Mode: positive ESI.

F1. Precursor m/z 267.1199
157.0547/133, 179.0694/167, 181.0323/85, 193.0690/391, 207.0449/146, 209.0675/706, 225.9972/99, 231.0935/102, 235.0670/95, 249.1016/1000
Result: Ion formula probably C12H20NaO5+. This scan alone may not settle the call. Much of the strong signal is not assigned to this ion. Retention time: 169 s.

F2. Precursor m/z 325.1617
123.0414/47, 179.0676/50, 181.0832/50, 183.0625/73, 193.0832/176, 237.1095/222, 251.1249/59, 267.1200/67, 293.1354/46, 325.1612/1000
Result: Precursor loses CH4O to 293.1354. Retention time: 169 s.

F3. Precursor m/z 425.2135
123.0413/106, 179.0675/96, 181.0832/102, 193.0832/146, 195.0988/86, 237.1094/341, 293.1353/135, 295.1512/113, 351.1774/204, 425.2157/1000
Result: Likely formula C20H34O8 ([M+Na]+, ion C20H34NaO8+). (p = 0.90). Retention time: 169 s.

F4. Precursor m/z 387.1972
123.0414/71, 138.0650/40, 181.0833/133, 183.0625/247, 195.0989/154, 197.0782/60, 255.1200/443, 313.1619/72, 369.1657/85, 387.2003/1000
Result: Formula candidates: C17H32NaO8+ 0.25. Retention time: 170 s.

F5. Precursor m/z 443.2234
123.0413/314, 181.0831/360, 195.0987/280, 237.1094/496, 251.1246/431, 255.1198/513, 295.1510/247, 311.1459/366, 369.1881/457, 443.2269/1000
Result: Formula candidates: C20H36NaO9+ 0.30. Retention time: 171 s.

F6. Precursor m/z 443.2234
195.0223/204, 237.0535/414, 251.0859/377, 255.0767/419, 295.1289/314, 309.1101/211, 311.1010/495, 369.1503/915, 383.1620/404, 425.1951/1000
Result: Ion formula probably C20H36NaO9+. This scan alone may not settle the call. Much of the strong signal is not assigned to this ion. Retention time: 171 s.

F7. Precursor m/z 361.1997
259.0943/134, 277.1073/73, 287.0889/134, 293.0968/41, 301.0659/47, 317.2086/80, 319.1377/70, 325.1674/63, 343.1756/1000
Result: Ion formula probably C21H29O5+. Much of the strong signal is not assigned to this ion. Retention time: 171 s.

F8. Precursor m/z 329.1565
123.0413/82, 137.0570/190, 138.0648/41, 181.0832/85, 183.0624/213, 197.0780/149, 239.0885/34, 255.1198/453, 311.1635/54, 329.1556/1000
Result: Ion formula probably C14H26NaO7+. This ion alone may not settle the call. (p = 0.70). Retention time: 172 s.

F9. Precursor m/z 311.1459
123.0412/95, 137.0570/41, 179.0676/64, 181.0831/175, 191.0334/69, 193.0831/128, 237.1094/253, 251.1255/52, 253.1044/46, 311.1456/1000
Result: Likely formula C14H24O6 ([M+Na]+, ion C14H24NaO6+). (p = 0.83). Retention time: 173 s.

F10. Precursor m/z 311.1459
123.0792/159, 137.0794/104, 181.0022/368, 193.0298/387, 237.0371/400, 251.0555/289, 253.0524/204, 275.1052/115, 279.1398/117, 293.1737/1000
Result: Ion formula probably C14H24NaO6+. This scan alone may not settle the call. Much of the strong signal is not assigned to this ion. Retention time: 173 s.

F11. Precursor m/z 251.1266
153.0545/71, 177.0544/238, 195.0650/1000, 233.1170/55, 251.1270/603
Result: Ion formula probably C14H19O4+. This scan alone may not settle the call. (p = 0.82). Retention time: 175 s.

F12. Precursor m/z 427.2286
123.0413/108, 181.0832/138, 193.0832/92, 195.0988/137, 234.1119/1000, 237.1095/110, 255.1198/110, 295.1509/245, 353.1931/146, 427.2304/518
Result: No annotation. Retention time: 175 s.

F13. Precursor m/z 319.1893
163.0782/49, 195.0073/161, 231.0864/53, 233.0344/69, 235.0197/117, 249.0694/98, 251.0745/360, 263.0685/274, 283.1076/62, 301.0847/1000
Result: The ion is C19H27O4+. This scan alone may not settle the call. Much of the strong signal is not assigned to this ion. Retention time: 176 s.

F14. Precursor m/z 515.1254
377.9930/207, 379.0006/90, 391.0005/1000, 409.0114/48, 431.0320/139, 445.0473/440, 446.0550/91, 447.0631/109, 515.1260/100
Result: Formula candidates: C22H24N2NaO11+ 0.27. Precursor loses C5H8 to 447.0631. Retention time: 177 s.

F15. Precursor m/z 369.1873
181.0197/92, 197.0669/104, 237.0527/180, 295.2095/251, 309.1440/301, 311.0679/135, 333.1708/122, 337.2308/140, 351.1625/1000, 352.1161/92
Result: Ion formula probably C17H30NaO7+. This scan alone may not settle the call. Much of the strong signal is not assigned to this ion. Retention time: 177 s.

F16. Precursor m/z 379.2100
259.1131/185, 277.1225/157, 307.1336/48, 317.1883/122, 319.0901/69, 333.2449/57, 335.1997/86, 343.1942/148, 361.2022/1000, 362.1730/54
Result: Likely formula C21H30O6 ([M+H]+, ion C21H31O6+). Retention time: 179 s.

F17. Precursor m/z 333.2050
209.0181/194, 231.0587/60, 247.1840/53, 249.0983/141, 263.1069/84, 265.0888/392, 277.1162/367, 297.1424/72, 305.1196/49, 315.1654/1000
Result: The ion is C20H29O4+. This scan alone may not settle the call. Much of the strong signal is not assigned to this ion. Retention time: 184 s.

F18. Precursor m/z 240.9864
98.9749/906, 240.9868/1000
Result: Reads as inorganic or metal-containing ion. (p = 0.80). Retention time: 185 s.

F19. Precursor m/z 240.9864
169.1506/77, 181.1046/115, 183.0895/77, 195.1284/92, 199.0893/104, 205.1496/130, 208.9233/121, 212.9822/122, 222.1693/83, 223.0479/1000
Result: Reads as inorganic or metal-containing ion. This scan alone may not settle the call. (p = 0.78). Retention time: 185 s.

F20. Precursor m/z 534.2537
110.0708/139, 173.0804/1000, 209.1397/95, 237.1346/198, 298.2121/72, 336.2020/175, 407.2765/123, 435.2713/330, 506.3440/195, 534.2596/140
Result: Low-mass fragments fit 173.0804 C8H13O4+, 110.0708 C5H8N3+. Retention time: 187 s.

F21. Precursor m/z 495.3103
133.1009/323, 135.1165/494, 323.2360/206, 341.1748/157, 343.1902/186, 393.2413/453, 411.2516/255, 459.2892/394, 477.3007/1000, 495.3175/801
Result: Precursor loses H2O to 477.3007, 2 H2O to 459.2892. Low-mass fragments fit 135.1165 C10H15+, 133.1009 C10H13+. Retention time: 189 s.

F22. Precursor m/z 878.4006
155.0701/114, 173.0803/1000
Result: Fragments: 173.0803 C8H13O4+, 155.0701 C8H11O3+. Ion formula probably C40H64NO20+. (p = 0.68). Retention time: 191 s.

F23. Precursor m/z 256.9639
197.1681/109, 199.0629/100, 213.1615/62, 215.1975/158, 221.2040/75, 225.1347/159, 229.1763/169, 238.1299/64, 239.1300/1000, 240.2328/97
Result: Reads as inorganic or metal-containing ion. This scan alone may not settle the call. (p = 0.78). Retention time: 193 s.

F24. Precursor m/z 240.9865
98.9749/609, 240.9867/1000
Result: Reads as inorganic or metal-containing ion. (p = 0.80). Retention time: 193 s.

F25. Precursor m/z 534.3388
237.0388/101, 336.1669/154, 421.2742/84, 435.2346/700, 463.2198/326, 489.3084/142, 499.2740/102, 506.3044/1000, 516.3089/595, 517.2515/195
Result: Ion formula probably C26H44N7O5+. This scan alone may not settle the call. Retention time: 201 s.

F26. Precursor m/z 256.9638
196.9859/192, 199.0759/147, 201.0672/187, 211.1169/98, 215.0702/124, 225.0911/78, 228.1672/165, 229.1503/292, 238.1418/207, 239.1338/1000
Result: Reads as inorganic or metal-containing ion. This scan alone may not settle the call. (p = 0.78). Retention time: 203 s.

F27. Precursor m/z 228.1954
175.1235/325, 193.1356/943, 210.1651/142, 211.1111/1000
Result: Ion formula probably C13H26NO2+. This scan alone may not settle the call. Much of the strong signal is not assigned to this ion. Retention time: 205 s.

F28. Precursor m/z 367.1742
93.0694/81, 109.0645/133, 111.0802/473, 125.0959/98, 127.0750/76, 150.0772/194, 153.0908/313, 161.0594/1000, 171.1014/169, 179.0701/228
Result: Assigned ions: 179.0701 C10H11O3+, 161.0594 C10H9O2+, 153.0908 C9H13O2+, 111.0802 C7H11O+. Likely formula C19H26O7 ([M+H]+, ion C19H27O7+). (p = 0.80). Retention time: 205 s.

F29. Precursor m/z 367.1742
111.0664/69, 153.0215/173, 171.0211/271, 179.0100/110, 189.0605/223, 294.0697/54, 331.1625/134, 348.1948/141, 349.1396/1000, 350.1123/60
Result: Ion formula probably C19H27O7+. This scan alone may not settle the call. Much of the strong signal is not assigned to this ion. Retention time: 206 s.

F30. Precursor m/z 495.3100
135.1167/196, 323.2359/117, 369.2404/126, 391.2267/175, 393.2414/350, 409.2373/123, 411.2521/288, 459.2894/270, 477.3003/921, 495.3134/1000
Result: Precursor loses H2O to 477.3003, 2 H2O to 459.2894. Low-mass fragments fit 135.1167 C10H15+. Retention time: 207 s.

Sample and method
Source given for the study: soil microbial community
Acquired on: LTQ Orbitrap Velos Pro
Preparation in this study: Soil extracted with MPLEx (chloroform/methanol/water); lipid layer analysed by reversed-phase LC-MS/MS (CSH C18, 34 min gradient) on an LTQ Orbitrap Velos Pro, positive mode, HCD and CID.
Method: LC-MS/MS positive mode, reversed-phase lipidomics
Time: 0 min after wet-up
Treatment: dry soil, no rewetting
Material: arid grassland soil
Study: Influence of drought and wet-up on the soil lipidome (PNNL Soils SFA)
